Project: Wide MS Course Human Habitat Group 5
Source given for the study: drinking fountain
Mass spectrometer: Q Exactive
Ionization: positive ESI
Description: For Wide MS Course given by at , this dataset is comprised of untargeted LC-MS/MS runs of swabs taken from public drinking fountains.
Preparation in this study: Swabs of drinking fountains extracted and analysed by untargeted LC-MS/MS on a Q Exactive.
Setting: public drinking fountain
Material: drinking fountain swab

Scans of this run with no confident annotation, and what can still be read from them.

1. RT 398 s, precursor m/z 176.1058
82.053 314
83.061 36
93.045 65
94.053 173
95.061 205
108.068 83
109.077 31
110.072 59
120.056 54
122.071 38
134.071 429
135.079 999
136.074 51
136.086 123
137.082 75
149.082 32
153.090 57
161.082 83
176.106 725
Fragments with one fitting formula: 134.071 C7H8N3+, 120.056 C6H6N3+, 110.072 C5H8N3+.

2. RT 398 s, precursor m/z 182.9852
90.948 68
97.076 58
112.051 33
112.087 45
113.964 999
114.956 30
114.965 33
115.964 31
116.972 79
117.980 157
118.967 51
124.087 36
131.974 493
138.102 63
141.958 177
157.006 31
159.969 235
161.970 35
Likely inorganic or metal-containing ion.

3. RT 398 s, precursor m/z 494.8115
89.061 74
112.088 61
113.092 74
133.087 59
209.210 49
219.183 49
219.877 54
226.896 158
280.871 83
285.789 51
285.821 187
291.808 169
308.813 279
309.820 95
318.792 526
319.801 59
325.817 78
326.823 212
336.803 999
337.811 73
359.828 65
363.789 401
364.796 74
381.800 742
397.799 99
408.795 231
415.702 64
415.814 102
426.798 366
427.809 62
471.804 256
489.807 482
Likely inorganic or metal-containing ion.

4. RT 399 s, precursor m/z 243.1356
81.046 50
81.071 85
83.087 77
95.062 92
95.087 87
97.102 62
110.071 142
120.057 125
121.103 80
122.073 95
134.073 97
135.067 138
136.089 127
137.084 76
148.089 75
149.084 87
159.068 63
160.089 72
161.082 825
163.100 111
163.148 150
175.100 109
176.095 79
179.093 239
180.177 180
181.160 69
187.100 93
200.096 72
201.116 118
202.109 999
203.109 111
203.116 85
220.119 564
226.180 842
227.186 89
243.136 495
Ion formula C12H15N6+; adduct and structure open. This ion alone may not settle the call. Some main peaks are unassigned, so the spectrum may be mixed.

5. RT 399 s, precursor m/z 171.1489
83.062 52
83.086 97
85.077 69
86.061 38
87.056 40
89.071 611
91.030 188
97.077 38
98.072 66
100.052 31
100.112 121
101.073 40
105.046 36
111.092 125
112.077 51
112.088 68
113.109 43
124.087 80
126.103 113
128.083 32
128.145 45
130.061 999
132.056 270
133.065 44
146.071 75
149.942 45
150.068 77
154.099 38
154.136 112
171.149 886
Tentative composition C9H19N2O+. This spectrum alone may not be enough to confirm it.

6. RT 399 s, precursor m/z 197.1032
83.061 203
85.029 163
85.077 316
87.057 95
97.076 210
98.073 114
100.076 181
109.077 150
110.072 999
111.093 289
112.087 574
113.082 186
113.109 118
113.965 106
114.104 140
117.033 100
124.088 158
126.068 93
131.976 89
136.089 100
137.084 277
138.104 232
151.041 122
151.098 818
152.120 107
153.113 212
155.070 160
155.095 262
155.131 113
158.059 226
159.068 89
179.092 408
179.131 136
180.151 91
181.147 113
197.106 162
Precursor loses H2O to 179.092, CO2 to 153.113, CH2O2 to 151.098, C2H4O2 to 137.084. Fragment formulas: 179.092 C8H11N4O+, 151.098 C7H11N4+, 112.087 C5H10N3+, 110.072 C5H8N3+. Ion C8H13N4O2+, likely [M+H]+ of C8H12N4O2; structure open.
Possible structures for C8H12N4O2 [M+H]+ (probability): 9% 2-acetamido-3-(1H-imidazol-5-yl)propanamide, CC(=O)NC(Cc1cnc[nH]1)C(N)=O; 6% N-acetyl-2-amino-3-(1H-imidazol-5-yl)propanamide, CC(=O)NC(=O)C(N)Cc1cnc[nH]1; 3% CC(=N)NC(Cc1cnc[nH]1)C(=O)O (in silico); 82% other

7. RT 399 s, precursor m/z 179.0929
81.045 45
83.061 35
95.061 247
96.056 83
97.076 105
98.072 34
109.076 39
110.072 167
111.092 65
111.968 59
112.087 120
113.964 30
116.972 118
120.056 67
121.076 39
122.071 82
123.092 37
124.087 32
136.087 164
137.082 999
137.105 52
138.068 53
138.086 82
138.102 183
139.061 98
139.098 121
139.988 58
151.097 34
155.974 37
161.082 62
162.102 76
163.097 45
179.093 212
Precursor loses C2H2O to 137.082, HNCO to 136.087. Main product ions: 137.082 C6H9N4+, 95.061 C5H7N2+. Ion C8H11N4O+, likely [M+H]+ of C8H10N4O; structure open.

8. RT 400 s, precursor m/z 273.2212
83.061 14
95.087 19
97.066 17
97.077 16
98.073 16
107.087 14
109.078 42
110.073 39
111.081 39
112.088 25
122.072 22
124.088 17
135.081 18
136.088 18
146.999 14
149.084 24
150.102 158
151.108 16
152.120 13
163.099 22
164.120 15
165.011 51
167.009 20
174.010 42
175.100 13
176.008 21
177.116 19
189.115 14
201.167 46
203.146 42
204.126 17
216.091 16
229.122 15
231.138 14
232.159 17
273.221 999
Tentative composition C19H29O+. This spectrum alone may not be enough to confirm it.

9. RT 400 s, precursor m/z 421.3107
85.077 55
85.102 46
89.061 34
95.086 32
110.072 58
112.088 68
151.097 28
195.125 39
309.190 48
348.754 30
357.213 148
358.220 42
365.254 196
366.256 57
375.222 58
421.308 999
Fragments with one fitting formula: 151.097 C6H15O4+, 95.086 C7H11+.

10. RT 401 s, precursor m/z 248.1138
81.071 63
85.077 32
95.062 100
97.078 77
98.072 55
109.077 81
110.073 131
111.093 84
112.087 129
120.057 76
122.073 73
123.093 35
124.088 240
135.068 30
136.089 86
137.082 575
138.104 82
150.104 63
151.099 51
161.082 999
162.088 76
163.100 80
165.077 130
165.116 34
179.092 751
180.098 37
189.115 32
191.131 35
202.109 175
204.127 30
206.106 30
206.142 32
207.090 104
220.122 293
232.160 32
Precursor loses CH2O2 to 202.109. Main product ions: 202.109 C10H12N5+, 179.092 C8H11N4O+, 165.077 C7H9N4O+, 161.082 C8H9N4+, 137.082 C6H9N4+, 112.087 C5H10N3+. Tentative composition C11H14N5O2+.

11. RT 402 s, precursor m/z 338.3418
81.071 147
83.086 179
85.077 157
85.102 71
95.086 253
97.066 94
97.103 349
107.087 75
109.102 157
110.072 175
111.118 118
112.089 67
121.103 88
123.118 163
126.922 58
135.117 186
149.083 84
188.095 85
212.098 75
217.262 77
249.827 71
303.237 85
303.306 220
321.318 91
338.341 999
Precursor loses NH3 to 321.318, H2O + NH3 to 303.306. Fragments with one fitting formula: 135.117 C10H15+, 110.072 C5H8N3+, 85.102 C6H13+.

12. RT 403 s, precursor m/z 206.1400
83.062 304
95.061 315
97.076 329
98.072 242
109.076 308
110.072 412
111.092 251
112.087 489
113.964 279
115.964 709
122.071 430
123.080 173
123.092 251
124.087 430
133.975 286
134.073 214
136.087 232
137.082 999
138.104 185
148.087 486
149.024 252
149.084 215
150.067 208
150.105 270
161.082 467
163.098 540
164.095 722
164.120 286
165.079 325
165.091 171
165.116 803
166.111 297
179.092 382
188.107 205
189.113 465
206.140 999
Precursor loses C2H7N to 161.082. Fragments: 163.098 C8H11N4+, 137.082 C6H9N4+. Tentative composition C10H16N5+.

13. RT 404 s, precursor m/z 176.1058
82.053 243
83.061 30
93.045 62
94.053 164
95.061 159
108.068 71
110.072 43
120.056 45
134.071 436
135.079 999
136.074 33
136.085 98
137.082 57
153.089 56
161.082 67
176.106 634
Fragments with one fitting formula: 134.071 C7H8N3+.

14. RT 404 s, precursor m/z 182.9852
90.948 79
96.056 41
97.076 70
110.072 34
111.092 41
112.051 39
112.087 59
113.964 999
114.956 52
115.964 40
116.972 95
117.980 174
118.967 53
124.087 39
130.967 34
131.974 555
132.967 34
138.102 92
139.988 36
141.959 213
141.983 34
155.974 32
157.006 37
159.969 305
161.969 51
Likely inorganic or metal-containing ion.

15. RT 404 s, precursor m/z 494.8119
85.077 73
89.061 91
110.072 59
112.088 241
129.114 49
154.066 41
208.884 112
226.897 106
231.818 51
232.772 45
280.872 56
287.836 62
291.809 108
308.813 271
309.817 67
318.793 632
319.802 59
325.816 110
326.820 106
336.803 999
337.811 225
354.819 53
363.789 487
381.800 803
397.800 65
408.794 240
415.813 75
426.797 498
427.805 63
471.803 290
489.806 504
Likely inorganic or metal-containing ion.
